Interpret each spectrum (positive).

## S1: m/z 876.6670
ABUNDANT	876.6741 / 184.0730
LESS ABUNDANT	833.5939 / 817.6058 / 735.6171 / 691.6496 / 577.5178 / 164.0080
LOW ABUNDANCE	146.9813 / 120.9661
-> Unassigned. Retention time: 849 s. Energy setting: 25.

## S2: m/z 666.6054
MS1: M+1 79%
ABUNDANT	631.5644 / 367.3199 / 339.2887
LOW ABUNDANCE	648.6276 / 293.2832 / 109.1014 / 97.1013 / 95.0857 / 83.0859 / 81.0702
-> By mass alone: 109.1014 C8H13+, 97.1013 C7H13+, 95.0857 C7H11+, 83.0859 C6H11+, 81.0702 C6H9+. Retention time: 833 s. Energy setting: 25.

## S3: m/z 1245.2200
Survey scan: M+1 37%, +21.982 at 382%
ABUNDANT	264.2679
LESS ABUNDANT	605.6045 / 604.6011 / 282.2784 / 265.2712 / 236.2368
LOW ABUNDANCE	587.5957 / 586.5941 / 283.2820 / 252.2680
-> The ion is C80H159N2O6+. What was isolated is the M+1 isotope of that ion. Retention time: 850 s. Energy setting: 25.

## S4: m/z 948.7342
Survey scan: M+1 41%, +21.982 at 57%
ABUNDANT	606.6171 [C40H80NO2+]
LESS ABUNDANT	624.6277 [C40H82NO3+] / 284.2942 [C18H38NO+]
LOW ABUNDANCE	588.6065 [C40H78NO+] / 340.3571 [C22H46NO+] / 302.3047 [C18H40NO2+] / 266.2837 [C18H36N+]
-> Tentatively the lipid Hex2Cer 40:0;O2 (C52H101NO13, [M+H]+). Retention time: 785 s. Energy setting: 25.

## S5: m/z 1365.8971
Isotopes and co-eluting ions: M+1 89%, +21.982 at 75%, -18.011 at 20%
ABUNDANT	658.6483 / 292.2989 / 264.2680 [C18H34N+] / 204.0862 [C8H14NO5+]
LESS ABUNDANT	1144.8046 / 640.6376 / 366.1383 / 168.0652 [C8H10NO3+] / 138.0547 [C7H8NO2+] / 126.0547 [C6H8NO2+]
-> Best ion formula, uncertain: C70H129N2O23+. Retention time: 786 s. Energy setting: 25.
Structure candidates for C70H128N2O23 [M+H]+, most likely first: 0.15 Gb4Cer d18:1/26:1, CCCCCCCCC=CCCCCCCCCCCCCCCCC(=O)NC(COC1OC(CO)C(OC2OC(CO)C(OC3OC(CO)C(O)C(OC4OC(CO)C(O)C(O)C4NC(C)=O)C3O)C(O)C2O)C(O)C1O)C(O)C=CCCCCCCCCCCCCC; 0.06 iGb4Cer d18:1/26:1, CCCCCCCCC=CCCCCCCCCCCCCCCCC(=O)NC(COC1OC(CO)C(OC2OC(CO)C(O)C(OC3OC(CO)C(O)C(OC4OC(CO)C(O)C(O)C4NC(C)=O)C3O)C2O)C(O)C1O)C(O)C=CCCCCCCCCCCCCC; 0.05 GA1 d18:1/26:1, CCCCCCCCC=CCCCCCCCCCCCCCCCC(=O)NC(COC1OC(CO)C(OC2OC(CO)C(OC3OC(CO)C(O)C(OC4OC(CO)C(O)C(O)C4O)C3NC(C)=O)C(O)C2O)C(O)C1O)C(O)C=CCCCCCCCCCCCCC; 0.03 CCCCCCCCC=CCCCCCCCCCCCCCCCC(=O)NC(COC1OC(CO)C(OC2OC(COC3OC(CO)C(O)C(O)C3NC(C)=O)C(O)C(OC3OC(CO)C(O)C(O)C3O)C2O)C(O)C1O)C(O)C=CCCCCCCCCCCCCC; 0.71 something else

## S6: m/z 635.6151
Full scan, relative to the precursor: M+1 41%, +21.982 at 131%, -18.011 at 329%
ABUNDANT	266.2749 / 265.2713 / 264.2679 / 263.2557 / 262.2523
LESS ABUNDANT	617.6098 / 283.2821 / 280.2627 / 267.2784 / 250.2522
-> The ion is C41H80NO3+. What was isolated is the M+1 isotope of that ion. Retention time: 824 s. Energy setting: 25.

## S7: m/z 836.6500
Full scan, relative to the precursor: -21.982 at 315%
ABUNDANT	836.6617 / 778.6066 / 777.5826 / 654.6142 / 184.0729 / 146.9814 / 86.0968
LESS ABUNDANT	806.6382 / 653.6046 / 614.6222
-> Best ion formula, uncertain: C49H91NO7P+. Retention time: 828 s. Energy setting: 25.

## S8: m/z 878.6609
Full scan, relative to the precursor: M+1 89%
ABUNDANT	737.6425 / 184.0729 [C5H15NO4P+]
LESS ABUNDANT	451.4142 [C29H55O3+]
LOW ABUNDANCE	377.3776 / 203.1787 [C15H23+] / 109.1012 [C8H13+] / 97.1014 / 95.0858 [C7H11+] / 86.0968 / 81.0702 [C6H9+]
-> The ion is C51H93NO8P+. A better scan would help confirm this. Retention time: 847 s. Energy setting: 25.

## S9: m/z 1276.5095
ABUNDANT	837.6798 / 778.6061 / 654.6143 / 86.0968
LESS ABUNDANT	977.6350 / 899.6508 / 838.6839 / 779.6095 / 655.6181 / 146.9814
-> By mass alone: 86.0968 C5H12N+. Retention time: 834 s. Energy setting: 25.

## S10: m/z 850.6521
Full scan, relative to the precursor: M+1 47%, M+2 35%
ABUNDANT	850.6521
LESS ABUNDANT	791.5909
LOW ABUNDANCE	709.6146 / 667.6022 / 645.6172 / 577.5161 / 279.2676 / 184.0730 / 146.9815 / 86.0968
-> By mass alone: 86.0968 C5H12N+. Retention time: 856 s. Energy setting: 25.

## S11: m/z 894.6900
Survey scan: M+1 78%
ABUNDANT	184.0729 [C5H15NO4P+]
LESS ABUNDANT	894.6893 [precursor]
LOW ABUNDANCE	835.6082 / 711.6171 / 146.9815 / 86.0968 [C5H12N+]
-> Probably PC 44:4, C52H96NO8P, as [M+H]+. Retention time: 837 s. Energy setting: 25.

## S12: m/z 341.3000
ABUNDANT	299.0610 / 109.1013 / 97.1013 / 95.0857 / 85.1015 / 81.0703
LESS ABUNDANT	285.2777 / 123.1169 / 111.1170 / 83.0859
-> By mass alone: 123.1169 C9H15+, 111.1170 C8H15+, 109.1013 C8H13+, 97.1013 C7H13+, 95.0857 C7H11+, 85.1015 C6H13+, 83.0859 C6H11+, 81.0703 C6H9+. Retention time: 815 s. Energy setting: 25.

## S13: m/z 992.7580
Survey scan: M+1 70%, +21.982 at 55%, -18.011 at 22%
ABUNDANT	668.6541 [C42H86NO4+] / 650.6431 [C42H84NO3+]
LESS ABUNDANT	632.6326 [C42H82NO2+] / 300.2892 [C18H38NO2+] / 282.2786 [C18H36NO+] / 264.2682 [C18H34N+]
LOW ABUNDANCE	368.3881 [C24H50NO+] / 318.2999 [C18H40NO3+] / 265.2521
-> Likely formula C54H105NO14 ([M+H]+, ion C54H106NO14+). Retention time: 796 s. Energy setting: 25.

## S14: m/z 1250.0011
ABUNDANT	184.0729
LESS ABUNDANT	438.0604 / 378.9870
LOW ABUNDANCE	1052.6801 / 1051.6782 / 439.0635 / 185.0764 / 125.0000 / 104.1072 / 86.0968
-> By mass alone: 104.1072 C5H14NO+, 86.0968 C5H12N+. Retention time: 832 s. Energy setting: 25.

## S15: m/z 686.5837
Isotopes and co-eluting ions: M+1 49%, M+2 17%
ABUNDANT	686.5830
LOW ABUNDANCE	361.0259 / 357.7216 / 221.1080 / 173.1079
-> Best ion formula, uncertain: C42H81KNO3+. This ion alone may not settle the call. Retention time: 842 s. Energy setting: 25.

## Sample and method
Organism: Homo sapiens
Acquired on: ABI Sciex 6600 TripleTOF
Genotype: wild type
Strain: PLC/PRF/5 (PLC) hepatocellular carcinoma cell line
Material: Cultured cells
Run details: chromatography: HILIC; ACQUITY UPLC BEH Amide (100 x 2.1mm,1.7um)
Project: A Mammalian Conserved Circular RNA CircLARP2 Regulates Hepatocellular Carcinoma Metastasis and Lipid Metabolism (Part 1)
